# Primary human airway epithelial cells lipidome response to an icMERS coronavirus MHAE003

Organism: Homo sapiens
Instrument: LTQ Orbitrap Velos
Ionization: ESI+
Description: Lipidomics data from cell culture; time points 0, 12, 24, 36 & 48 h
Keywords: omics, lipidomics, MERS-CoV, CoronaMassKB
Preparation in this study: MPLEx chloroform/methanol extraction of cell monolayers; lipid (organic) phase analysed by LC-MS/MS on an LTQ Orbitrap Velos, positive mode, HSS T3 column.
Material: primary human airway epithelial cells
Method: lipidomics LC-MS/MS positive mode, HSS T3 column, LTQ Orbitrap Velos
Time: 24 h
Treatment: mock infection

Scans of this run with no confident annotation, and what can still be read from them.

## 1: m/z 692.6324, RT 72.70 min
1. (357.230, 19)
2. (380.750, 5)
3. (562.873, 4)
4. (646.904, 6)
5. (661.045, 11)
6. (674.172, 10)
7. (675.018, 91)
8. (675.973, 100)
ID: Ion formula C47H82NO2+; adduct and structure open. This scan alone may not settle the call.

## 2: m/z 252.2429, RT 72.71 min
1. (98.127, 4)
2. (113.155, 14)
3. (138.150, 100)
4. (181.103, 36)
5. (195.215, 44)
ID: Ion formula C15H30N3+; adduct and structure open. This scan alone may not settle the call. Some main peaks are unassigned, so the spectrum may be mixed.

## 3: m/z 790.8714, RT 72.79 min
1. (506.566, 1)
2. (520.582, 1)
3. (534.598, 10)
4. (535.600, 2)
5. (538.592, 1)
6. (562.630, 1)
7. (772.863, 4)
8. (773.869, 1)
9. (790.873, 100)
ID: Fragment formulas: 772.863 C54H110N+, 562.630 C39H80N+, 538.592 C36H76NO+, 534.598 C37H76N+. [M+H]+ of C54H111NO; a weak lead is N,N-dioctadecyloctadecan-1-amine oxide, CCCCCCCCCCCCCCCCCC[N+]([O-])(CCCCCCCCCCCCCCCCCC)CCCCCCCCCCCCCCCCCC or something close to it. Estimated probability 0.60.
Ranked candidates for C54H111NO [M+H]+: N,N-dioctadecyloctadecan-1-amine oxide, CCCCCCCCCCCCCCCCCC[N+]([O-])(CCCCCCCCCCCCCCCCCC)CCCCCCCCCCCCCCCCCC: 0.60; something else: 0.40

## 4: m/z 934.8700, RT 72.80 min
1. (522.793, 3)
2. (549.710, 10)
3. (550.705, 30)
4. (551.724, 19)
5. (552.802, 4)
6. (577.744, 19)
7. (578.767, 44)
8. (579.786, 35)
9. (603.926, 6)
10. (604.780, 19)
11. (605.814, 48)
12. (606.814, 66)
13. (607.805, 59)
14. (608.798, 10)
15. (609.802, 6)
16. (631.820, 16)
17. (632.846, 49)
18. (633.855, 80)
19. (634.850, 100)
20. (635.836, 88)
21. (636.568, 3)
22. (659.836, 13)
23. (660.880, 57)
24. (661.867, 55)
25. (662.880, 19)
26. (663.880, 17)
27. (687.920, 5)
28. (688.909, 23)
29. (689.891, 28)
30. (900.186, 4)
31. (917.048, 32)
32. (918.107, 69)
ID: Ion formula probably C59H114NO6+. What was isolated is the M+2 isotope of that ion.

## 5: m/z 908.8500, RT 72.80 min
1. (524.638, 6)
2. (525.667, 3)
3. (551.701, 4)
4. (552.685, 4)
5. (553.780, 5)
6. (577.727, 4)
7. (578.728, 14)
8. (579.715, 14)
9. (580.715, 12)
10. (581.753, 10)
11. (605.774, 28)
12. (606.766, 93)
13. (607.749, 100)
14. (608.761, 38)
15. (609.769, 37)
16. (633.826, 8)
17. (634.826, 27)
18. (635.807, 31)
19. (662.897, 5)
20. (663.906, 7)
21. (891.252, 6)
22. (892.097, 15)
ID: Ion formula probably C57H112NO6+. What was isolated is the M+2 isotope of that ion.

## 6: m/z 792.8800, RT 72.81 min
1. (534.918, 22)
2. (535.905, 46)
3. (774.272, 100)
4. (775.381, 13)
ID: Ion formula probably C54H112NO+. What was isolated is the M+2 isotope of that ion.

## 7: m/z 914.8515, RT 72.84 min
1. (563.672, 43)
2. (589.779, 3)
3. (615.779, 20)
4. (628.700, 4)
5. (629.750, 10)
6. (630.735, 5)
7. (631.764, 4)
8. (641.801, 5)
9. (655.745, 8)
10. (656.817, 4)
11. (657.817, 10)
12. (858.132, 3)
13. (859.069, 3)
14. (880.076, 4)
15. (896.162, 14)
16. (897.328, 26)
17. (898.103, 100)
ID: Ion formula probably C59H112NO5+. This scan alone may not settle the call.

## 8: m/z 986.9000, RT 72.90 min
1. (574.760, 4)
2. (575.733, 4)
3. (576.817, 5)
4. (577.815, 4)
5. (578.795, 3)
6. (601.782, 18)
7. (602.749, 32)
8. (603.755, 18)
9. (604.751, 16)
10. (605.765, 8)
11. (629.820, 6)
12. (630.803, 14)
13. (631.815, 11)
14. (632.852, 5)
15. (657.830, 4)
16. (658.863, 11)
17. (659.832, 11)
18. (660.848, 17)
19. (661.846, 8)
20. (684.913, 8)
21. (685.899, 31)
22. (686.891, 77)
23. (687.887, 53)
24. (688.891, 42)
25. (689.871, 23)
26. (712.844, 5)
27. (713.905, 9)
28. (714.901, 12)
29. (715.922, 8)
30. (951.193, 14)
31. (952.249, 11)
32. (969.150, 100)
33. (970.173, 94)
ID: Ion formula probably C63H118NO6+. What was isolated is the M+2 isotope of that ion.

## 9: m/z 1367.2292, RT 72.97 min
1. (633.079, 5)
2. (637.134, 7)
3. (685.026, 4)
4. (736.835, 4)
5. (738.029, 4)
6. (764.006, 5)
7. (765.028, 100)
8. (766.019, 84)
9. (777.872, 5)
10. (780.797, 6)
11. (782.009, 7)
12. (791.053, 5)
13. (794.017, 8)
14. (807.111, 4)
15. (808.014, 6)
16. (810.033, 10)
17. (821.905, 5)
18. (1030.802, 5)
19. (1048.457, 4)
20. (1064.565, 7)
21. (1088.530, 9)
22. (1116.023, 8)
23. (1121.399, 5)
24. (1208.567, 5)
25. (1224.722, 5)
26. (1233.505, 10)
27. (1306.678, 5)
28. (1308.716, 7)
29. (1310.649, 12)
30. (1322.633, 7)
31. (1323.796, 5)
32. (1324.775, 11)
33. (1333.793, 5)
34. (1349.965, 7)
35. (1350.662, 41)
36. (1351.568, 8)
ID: Ion formula C94H160NO4+; adduct and structure open. This ion alone may not settle the call. Some main peaks are unassigned, so the spectrum may be mixed.

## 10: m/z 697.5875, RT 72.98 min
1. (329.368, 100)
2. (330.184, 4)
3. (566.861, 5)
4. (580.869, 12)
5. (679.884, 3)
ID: Ion formula C47H78NaO2+; adduct and structure open. This scan alone may not settle the call. Some main peaks are unassigned, so the spectrum may be mixed.

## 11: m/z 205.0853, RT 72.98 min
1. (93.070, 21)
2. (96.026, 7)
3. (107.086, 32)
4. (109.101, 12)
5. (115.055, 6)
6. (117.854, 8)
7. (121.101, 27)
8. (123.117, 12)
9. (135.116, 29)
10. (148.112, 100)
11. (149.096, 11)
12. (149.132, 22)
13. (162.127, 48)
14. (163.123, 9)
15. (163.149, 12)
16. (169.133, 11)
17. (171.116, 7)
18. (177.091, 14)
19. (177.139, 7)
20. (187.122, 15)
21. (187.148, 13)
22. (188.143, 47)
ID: Ion formula probably C12H13O3+. This scan alone may not settle the call.

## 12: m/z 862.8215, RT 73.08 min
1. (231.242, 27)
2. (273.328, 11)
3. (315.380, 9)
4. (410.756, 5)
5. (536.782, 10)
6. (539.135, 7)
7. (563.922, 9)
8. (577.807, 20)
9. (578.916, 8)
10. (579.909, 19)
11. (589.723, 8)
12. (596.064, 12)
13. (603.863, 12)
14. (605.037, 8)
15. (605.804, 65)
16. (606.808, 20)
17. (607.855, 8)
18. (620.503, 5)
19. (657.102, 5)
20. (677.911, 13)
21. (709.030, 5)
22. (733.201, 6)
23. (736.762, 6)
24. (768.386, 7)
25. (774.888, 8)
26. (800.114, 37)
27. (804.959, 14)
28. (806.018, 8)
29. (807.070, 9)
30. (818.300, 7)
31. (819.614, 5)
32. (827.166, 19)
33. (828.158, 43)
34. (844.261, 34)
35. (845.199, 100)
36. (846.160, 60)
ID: Ion formula probably C55H108NO5+. This scan alone may not settle the call.

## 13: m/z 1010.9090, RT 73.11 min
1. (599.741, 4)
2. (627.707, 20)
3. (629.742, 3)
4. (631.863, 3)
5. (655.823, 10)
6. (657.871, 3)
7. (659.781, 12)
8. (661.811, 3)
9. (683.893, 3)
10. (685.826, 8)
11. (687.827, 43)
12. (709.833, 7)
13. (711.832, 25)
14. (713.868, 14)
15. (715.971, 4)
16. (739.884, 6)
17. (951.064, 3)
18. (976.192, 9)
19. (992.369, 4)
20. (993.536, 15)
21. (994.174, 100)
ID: Ion formula probably C65H120NO6+.

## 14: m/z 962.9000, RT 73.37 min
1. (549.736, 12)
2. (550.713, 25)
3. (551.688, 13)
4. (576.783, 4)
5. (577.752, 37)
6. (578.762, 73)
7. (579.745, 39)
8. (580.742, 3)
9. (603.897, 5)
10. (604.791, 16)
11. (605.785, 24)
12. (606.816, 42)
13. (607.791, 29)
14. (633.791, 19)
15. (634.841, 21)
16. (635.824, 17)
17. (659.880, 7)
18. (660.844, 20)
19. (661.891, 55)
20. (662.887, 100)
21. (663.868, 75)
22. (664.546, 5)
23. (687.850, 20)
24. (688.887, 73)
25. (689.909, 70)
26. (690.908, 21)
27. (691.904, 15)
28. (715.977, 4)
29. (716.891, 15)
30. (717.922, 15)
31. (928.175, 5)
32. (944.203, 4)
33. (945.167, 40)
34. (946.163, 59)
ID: Ion formula probably C61H118NO6+. What was isolated is the M+2 isotope of that ion.

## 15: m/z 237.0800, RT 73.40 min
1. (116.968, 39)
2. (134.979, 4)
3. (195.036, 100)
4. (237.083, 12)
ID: Probably not a sample metabolite as such: calcium adduct ion, CaC8H21O3S+. Estimated probability 0.93.

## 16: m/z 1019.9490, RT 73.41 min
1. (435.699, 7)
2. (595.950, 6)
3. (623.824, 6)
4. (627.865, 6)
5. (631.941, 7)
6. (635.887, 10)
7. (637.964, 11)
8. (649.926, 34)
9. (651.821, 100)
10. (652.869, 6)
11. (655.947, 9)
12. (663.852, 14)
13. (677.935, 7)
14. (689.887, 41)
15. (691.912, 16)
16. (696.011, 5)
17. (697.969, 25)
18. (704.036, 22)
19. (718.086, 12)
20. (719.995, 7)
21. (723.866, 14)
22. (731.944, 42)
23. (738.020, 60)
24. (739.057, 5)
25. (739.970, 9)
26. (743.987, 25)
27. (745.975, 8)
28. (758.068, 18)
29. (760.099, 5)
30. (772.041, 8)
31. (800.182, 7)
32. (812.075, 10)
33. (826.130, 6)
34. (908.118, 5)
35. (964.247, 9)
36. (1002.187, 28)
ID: Ion formula probably C72H123O2+. This scan alone may not settle the call. Some main peaks are unassigned, so the spectrum may be mixed.
